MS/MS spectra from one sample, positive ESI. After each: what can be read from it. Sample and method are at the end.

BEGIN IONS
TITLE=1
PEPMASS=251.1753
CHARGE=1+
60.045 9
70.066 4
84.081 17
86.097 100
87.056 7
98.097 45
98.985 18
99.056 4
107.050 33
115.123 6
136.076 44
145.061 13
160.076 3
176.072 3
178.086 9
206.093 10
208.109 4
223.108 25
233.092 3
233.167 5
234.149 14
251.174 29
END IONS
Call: Ion C14H23N2O2+, likely [M+H]+ of C14H22N2O2; structure open. Eluted at 3.4 min.
Annotated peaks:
- 60.045 C2H6NO+
- 70.066 C4H8N+
- 84.081 C5H10N+
- 86.097 C5H12N+
- 87.056 C3H7N2O+
- 98.097 C6H12N+
- 107.050 C7H7O+
- 115.123 C6H15N2+
- 136.076 C8H10NO+
- 178.086 C10H12NO2+
- 233.167 C14H21N2O+
- 251.174 C14H23N2O2+ (precursor)

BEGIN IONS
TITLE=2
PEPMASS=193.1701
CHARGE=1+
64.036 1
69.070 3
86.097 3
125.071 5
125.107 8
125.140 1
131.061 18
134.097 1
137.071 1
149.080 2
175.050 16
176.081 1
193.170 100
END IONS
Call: Ion formula probably C12H21N2+. This ion alone may not settle the call. Eluted at 3.5 min.

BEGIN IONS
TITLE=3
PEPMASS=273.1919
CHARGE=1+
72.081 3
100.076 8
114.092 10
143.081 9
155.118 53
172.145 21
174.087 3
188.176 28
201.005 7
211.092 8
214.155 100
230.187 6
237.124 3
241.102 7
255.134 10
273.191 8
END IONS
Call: Ion formula probably C12H25N4O3+. Eluted at 3.5 min.
Annotated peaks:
- 100.076 C5H10NO+
- 114.092 C6H12NO+
- 143.081 C6H11N2O2+
- 155.118 C8H15N2O+
- 172.145 C8H18N3O+
- 188.176 C9H22N3O+
- 214.155 C10H20N3O2+
- 230.187 C11H24N3O2+
- 273.191 C12H25N4O3+ (precursor)

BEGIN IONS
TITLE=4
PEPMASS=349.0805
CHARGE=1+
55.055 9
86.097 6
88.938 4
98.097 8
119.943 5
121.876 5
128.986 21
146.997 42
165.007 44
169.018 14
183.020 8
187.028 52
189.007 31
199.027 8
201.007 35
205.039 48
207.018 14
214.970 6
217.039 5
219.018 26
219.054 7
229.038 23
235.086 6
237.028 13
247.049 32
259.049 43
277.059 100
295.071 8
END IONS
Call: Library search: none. No confident formula. Losses from the precursor: C6H10O5 to 187.028, C6H12O6 to 169.018. Fragments with one fitting formula: 98.097 C6H12N+, 86.097 C5H12N+. Eluted at 3.5 min.

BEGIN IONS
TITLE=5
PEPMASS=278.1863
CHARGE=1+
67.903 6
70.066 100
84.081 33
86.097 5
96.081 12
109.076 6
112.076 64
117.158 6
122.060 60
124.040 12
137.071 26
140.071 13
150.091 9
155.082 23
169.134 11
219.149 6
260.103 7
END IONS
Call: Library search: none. Formula candidates: C15H24N3O2+ 0.84. If right, neutral C15H23N3O2, [M+H]+. Under C15H24N3O2+: peaks explained: 169.134 C9H17N2O+, 155.082 C7H11N2O2+, 150.091 C9H12NO+, 140.071 C7H10NO2+, 137.071 C7H9N2O+, 124.040 C6H6NO2+, 122.060 C7H8NO+, 112.076 C6H10NO+, 109.076 C6H9N2+, 96.081 C6H10N+, 86.097 C5H12N+, 84.081 C5H10N+, 70.066 C4H8N+. Eluted at 3.5 min.

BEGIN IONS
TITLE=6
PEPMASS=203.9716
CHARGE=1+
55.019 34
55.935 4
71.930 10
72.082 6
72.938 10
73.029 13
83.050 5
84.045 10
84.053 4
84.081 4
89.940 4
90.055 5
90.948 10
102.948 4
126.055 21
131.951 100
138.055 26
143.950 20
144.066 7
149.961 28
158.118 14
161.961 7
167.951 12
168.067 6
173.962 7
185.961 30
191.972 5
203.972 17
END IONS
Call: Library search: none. No confident formula. Losses from the precursor: H2O to 185.961, 2 H2O to 167.951, C2H4O2 to 143.950. Eluted at 3.5 min.

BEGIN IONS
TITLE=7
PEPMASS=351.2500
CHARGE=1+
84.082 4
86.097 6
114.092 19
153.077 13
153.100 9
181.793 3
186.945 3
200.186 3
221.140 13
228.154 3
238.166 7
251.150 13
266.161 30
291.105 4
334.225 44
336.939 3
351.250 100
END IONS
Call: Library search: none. Formula candidates: C16H35N2O6+ 0.61. Under C16H35N2O6+: fragments: 334.225 C16H32NO6+, 266.161 C11H24NO6+, 251.150 C11H23O6+, 238.166 C10H24NO5+, 221.140 C10H21O5+, 153.077 C5H13O5+, 114.092 C6H12NO+, 86.097 C5H12N+, 84.082 C5H10N+. Losses from the precursor: NH3 to 334.225. Eluted at 3.6 min.

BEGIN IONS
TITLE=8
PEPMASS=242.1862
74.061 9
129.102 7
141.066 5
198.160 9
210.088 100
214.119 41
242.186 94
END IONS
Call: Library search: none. No confident formula. Fragments with one fitting formula: 141.066 C6H9N2O2+, 129.102 C6H13N2O+, 74.061 C3H8NO+. Eluted at 3.7 min.

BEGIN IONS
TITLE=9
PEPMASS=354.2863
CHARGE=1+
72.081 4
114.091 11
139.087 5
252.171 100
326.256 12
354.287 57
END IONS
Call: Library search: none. No confident formula. Losses from the precursor: C2H4 to 326.256. Fragments with one fitting formula: 114.091 C6H12NO+. Eluted at 3.7 min.

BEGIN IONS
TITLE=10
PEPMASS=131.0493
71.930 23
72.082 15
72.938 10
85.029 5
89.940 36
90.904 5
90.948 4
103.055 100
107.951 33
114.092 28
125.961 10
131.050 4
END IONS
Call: Tentatively Cinnamic acid, O=C(O)C=Cc1ccccc1 (C9H8O2, [M+H-H2O]+). Some main peaks are unassigned, so the spectrum may be mixed. Eluted at 3.7 min.

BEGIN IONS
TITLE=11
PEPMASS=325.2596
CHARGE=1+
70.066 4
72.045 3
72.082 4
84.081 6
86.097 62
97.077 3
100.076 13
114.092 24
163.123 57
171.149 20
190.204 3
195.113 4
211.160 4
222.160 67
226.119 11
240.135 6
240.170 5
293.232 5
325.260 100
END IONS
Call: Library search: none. No confident formula. Fragments with one fitting formula: 163.123 C10H15N2+, 114.092 C6H12NO+, 100.076 C5H10NO+, 86.097 C5H12N+, 84.081 C5H10N+, 70.066 C4H8N+. Commonly read as 86.097 (leucine or isoleucine immonium), though other structures fit. Eluted at 3.7 min.

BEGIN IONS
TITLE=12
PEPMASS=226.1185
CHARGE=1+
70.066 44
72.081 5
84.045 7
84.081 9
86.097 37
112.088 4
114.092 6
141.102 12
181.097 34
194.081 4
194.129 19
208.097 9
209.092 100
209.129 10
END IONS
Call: Ion C10H16N3O3+, likely [M+H]+ of C10H15N3O3; structure open. Eluted at 3.7 min.
Annotated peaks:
- 70.066 C4H8N+
- 72.081 C4H10N+
- 84.045 C4H6NO+
- 84.081 C5H10N+
- 86.097 C5H12N+
- 112.088 C5H10N3+
- 114.092 C6H12NO+
- 141.102 C7H13N2O+
- 181.097 C9H13N2O2+
- 209.092 C10H13N2O3+
Ranked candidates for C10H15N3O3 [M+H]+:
- 14% 5-oxo-N-(pyrrolidine-2-carbonyl)pyrrolidine-2-carboxamide, O=C1CCC(C(=O)NC(=O)C2CCCN2)N1
- 3% NC(=O)CCC1NC(=O)C2CCCN2C1=O (in silico)
- 83% other

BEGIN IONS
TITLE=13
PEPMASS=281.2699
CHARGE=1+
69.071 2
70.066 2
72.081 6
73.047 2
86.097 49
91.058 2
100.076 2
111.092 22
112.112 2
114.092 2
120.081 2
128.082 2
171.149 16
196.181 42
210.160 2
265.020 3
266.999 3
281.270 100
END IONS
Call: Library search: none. No confident formula. Fragments with one fitting formula: 111.092 C6H11N2+, 86.097 C5H12N+, 72.081 C4H10N+. Commonly read as 86.097 (leucine or isoleucine immonium), though other structures fit. Eluted at 3.7 min.

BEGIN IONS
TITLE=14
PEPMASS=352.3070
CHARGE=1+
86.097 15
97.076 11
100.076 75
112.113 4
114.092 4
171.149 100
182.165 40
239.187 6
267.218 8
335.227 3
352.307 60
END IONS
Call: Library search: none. No confident formula. Fragments with one fitting formula: 100.076 C5H10NO+, 97.076 C5H9N2+, 86.097 C5H12N+. Eluted at 3.7 min.

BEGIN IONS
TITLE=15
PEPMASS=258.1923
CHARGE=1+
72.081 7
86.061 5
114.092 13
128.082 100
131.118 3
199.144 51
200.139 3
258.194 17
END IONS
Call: Ion formula probably C11H24N5O2+. Eluted at 3.8 min.
Annotated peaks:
- 72.081 C4H10N+
- 86.061 C4H8NO+
- 114.092 C6H12NO+
- 128.082 C5H10N3O+
- 199.144 C10H19N2O2+
- 258.194 C11H24N5O2+ (precursor)

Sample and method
Organism or sample type: Caenorhabditis elegans
Acquired on: Q Exactive HF
Preparation in this study: Methanol extraction of lyophilized worm pellets or spent medium; Vanquish UHPLC, Hypersil GOLD C18, water-acetonitrile with 0.1% formic acid; Q Exactive HF, positive mode, MS2 acquisition.
Study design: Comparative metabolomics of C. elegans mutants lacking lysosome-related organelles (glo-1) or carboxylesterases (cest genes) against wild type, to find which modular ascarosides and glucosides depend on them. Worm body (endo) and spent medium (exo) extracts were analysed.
This injection: material: spent medium (exo-metabolome); genotype: glo-1 null mutant; method: MS2 acquisition: top5
Project: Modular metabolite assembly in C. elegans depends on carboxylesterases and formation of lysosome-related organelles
Keywords: metabolomics, C. elegans, carboxylesterase, biosynthesis, Lysosome related organelles, Gut granules
